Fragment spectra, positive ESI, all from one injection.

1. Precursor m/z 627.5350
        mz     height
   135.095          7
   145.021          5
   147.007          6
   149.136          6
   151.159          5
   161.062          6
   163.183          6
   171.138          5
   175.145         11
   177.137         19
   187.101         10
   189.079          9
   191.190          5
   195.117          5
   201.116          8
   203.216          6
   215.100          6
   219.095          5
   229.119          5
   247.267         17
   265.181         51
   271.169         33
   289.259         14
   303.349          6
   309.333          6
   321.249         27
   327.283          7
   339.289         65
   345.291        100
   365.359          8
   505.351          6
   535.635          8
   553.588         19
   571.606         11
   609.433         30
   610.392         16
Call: Tentative composition C41H71O4+. Retention time: 50.2 min.

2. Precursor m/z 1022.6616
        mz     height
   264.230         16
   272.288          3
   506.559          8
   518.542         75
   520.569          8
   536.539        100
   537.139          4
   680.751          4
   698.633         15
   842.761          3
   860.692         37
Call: Tentative composition C52H96NO18+. A better scan would help confirm this. Retention time: 50.3 min.
Peak assignments: 698.633 C42H84NO6+

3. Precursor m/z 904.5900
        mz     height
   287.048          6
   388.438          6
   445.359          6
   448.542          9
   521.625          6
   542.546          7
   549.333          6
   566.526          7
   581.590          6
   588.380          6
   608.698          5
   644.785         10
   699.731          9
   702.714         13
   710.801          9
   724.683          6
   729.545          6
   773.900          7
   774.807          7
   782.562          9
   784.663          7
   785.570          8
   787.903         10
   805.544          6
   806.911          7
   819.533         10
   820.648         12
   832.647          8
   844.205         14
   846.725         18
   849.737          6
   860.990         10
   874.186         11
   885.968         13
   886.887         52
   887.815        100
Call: Tentative composition C47H87NO13P+. Much of the strong signal is not assigned to this ion. Retention time: 50.3 min.

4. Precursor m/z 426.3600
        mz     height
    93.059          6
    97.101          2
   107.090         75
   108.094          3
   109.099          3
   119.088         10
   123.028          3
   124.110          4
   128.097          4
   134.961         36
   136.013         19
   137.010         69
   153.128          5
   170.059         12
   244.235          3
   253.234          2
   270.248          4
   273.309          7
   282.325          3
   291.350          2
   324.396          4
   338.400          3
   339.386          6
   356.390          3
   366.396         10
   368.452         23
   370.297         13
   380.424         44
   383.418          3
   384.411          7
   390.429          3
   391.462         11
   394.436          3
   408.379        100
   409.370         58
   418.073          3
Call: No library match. No confident formula. Losses from the precursor: C4H8 to 370.297. By mass alone: 153.128 C10H17O+. Retention time: 50.3 min.

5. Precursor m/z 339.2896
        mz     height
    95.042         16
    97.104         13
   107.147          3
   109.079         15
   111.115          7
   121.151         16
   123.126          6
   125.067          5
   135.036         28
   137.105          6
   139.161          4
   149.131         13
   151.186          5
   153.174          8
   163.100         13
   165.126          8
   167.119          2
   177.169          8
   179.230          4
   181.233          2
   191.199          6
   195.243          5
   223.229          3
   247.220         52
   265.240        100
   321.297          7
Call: The ion is C21H39O3+. A better scan would help confirm this. Much of the strong signal is not assigned to this ion. Retention time: 50.4 min.

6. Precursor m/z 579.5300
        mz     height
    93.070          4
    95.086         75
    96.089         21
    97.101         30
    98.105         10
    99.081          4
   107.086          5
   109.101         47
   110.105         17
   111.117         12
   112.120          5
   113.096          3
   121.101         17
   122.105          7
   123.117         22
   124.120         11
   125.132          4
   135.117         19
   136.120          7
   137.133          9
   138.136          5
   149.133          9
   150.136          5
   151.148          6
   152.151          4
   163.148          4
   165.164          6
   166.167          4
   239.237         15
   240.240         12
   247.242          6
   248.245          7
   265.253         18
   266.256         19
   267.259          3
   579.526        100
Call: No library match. No confident formula. By mass alone: 165.164 C12H21+, 163.148 C12H19+, 151.148 C11H19+, 149.133 C11H17+, 137.133 C10H17+, 135.117 C10H15+, 123.117 C9H15+, 121.101 C9H13+, 111.117 C8H15+, 109.101 C8H13+, 107.086 C8H11+, 97.101 C7H13+, 95.086 C7H11+, 93.070 C7H9+. Retention time: 50.6 min.

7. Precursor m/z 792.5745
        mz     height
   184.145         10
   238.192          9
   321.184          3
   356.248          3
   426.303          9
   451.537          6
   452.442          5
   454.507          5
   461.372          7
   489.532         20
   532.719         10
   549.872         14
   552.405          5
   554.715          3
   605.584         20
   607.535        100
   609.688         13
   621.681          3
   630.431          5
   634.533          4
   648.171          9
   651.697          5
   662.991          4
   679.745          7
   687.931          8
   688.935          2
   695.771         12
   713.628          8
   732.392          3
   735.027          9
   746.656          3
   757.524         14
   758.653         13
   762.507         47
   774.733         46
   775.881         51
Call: Tentative composition C42H83NO10P+. Much of the strong signal is not assigned to this ion. Retention time: 50.7 min.

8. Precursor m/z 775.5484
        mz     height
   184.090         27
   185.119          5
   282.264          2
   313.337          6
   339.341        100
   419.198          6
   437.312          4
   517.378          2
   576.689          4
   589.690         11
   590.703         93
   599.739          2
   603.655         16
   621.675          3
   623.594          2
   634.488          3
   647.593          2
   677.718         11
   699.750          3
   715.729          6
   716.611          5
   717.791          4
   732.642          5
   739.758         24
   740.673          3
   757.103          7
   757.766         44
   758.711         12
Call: Tentative composition C42H80O10P+. A better scan would help confirm this. Much of the strong signal is not assigned to this ion. Retention time: 50.7 min.

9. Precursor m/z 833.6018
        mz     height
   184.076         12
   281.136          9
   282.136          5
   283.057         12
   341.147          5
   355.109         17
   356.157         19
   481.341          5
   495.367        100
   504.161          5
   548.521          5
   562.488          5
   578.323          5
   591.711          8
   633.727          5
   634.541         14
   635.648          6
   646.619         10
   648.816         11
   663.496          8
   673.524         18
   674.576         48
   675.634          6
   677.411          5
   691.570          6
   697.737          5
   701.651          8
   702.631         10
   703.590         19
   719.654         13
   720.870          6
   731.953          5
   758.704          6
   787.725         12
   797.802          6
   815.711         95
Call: Tentative composition C44H86N2O10P+. This ion alone may not settle the call. Retention time: 50.7 min.
Peak assignments: 184.076 C12H10NO+ | 281.136 C10H21N2O7+ | 481.341 C23H50N2O6P+ | 634.541 C39H72NO5+ loss of C5H14NO5P | 635.648 C41H83N2O2+ loss of C3H3O8P | 663.496 C36H72O8P+ loss of C8H14N2O2 | 677.411 C33H62N2O10P+ loss of C11H24 | 703.590 C43H80N2O3P+ loss of CH6O7

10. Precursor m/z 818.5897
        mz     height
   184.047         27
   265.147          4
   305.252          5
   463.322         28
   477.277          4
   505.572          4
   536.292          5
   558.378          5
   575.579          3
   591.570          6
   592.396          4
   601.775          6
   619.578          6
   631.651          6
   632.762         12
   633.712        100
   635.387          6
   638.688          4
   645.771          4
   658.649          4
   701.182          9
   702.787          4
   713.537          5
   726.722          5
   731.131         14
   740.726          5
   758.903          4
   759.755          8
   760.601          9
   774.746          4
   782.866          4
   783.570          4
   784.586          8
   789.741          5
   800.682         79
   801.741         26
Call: Tentative composition C44H85NO10P+. A better scan would help confirm this. Much of the strong signal is not assigned to this ion. Retention time: 50.8 min.

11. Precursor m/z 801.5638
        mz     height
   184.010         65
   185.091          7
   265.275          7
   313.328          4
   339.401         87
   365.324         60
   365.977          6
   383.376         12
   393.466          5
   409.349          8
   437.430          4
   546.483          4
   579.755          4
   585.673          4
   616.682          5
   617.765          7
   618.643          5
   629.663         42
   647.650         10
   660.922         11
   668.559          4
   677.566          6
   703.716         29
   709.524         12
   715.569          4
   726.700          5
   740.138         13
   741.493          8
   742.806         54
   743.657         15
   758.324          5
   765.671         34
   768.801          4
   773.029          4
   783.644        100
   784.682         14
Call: Tentative composition C44H82O10P+. A better scan would help confirm this. Much of the strong signal is not assigned to this ion. Retention time: 50.9 min.

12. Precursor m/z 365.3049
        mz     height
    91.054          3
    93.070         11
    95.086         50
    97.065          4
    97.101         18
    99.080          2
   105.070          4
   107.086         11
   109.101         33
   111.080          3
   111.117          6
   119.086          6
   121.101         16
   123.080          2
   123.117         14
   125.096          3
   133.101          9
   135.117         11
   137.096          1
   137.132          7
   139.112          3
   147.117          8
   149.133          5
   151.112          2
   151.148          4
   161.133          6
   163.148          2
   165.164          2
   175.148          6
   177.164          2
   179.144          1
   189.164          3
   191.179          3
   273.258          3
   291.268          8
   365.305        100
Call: A weak lead: MG 20:2, C23H42O4, [M+H-H2O]+. Retention time: 50.9 min.
Peak assignments: 91.054 C7H7+ | 93.070 C7H9+ | 95.086 C7H11+ | 97.065 C6H9O+ | 97.101 C7H13+ | 105.070 C8H9+ | 107.086 C8H11+ | 109.101 C8H13+ | 111.080 C7H11O+ | 111.117 C8H15+ | 119.086 C9H11+ | 121.101 C9H13+ | 123.117 C9H15+ | 125.096 C8H13O+ | 133.101 C10H13+ | 135.117 C10H15+ | 137.132 C10H17+ | 139.112 C9H15O+ | 147.117 C11H15+ | 149.133 C11H17+ | 151.148 C11H19+ | 161.133 C12H17+ | 175.148 C13H19+ loss of C10H22O3 | 177.164 C13H21+ loss of C10H20O3 | 189.164 C14H21+ loss of C9H20O3 | 191.179 C14H23+ loss of C9H18O3 | 273.258 C20H33+ loss of C3H8O3 | 291.268 C20H35O+ loss of C3H6O2 | 365.305 C23H41O3+ precursor

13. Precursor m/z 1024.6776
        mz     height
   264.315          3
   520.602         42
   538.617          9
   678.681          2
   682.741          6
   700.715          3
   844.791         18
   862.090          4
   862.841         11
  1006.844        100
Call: Tentative composition C52H98NO18+. This ion alone may not settle the call. Much of the strong signal is not assigned to this ion. Retention time: 51.0 min.

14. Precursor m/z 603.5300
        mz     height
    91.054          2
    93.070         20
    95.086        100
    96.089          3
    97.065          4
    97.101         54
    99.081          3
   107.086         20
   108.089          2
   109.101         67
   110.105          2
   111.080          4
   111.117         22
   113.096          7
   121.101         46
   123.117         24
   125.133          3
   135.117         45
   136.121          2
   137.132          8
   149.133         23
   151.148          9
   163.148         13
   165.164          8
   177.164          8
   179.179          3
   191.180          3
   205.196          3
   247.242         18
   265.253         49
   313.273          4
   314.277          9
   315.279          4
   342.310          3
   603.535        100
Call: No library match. No confident formula. By mass alone: 165.164 C12H21+, 163.148 C12H19+, 151.148 C11H19+, 149.133 C11H17+, 137.132 C10H17+, 135.117 C10H15+, 123.117 C9H15+, 121.101 C9H13+, 111.117 C8H15+, 109.101 C8H13+, 107.086 C8H11+, 97.101 C7H13+, 95.086 C7H11+, 93.070 C7H9+. Retention time: 51.0 min.

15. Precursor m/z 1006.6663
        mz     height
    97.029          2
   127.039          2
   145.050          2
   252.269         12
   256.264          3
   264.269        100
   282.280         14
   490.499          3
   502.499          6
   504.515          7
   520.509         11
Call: Tentatively iGb3Cer d18:1/16:0, CCCCCCCCCCCCCC=CC(O)C(COC1OC(CO)C(OC2OC(CO)C(O)C(OC3OC(CO)C(O)C(O)C3O)C2O)C(O)C1O)NC(=O)CCCCCCCCCCCCCCC or a related isomer (C52H97NO18, [M+H-H2O]+). Class: Sphingolipids. Retention time: 51.1 min.
Chance of each structure for C52H97NO18 [M+H-H2O]+: 24% CCCCCCCCCCCCCC=CC(O)C(COC1OC(CO)C(OC2OC(CO)C(OC3OC(CO)C(O)C(O)C3O)C(O)C2O)C(O)C1O)NC(=O)CCCCCCCCCCCCCCC | 6% iGb3Cer d18:1/16:0, CCCCCCCCCCCCCC=CC(O)C(COC1OC(CO)C(OC2OC(CO)C(O)C(OC3OC(CO)C(O)C(O)C3O)C2O)C(O)C1O)NC(=O)CCCCCCCCCCCCCCC | 4% CCCCCCCCCCCCCC=CC(O)C(COC1OC(COC2OC(COC3OC(CO)C(O)C(O)C3O)C(O)C(O)C2O)C(O)C(O)C1O)NC(=O)CCCCCCCCCCCCCCC | 66% not listed
Peak assignments: 252.269 C17H34N+ | 264.269 C18H34N+ | 282.280 C18H36NO+ | 502.499 C34H64NO+ | 504.515 C34H66NO+

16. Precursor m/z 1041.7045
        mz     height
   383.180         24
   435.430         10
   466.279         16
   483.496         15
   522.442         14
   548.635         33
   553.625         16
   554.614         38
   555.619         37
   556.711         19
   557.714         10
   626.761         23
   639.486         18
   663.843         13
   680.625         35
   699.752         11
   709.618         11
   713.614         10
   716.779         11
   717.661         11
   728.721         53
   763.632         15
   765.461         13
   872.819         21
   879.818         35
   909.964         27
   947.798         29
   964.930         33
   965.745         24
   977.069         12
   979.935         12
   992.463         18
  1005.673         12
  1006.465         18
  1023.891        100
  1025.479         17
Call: Tentative composition C52H101N2O18+. This ion alone may not settle the call. Much of the strong signal is not assigned to this ion. Retention time: 51.2 min.

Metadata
Source: Homo sapiens
MS platform: LTQ Orbitrap Velos
Study design: Lipidomics of primary human airway epithelial cells infected with recombinant icMERS-CoV or mock-treated, sampled over a 0 to 48 h time course. The design compares infected with time-matched mock cells to define the host lipid response.
Material: primary human airway epithelial cells
Method: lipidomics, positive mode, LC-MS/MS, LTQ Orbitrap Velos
Treatment: icMERS-CoV infection
Time: 36 h
Extract: MPLEx chloroform/methanol, lipid phase
Data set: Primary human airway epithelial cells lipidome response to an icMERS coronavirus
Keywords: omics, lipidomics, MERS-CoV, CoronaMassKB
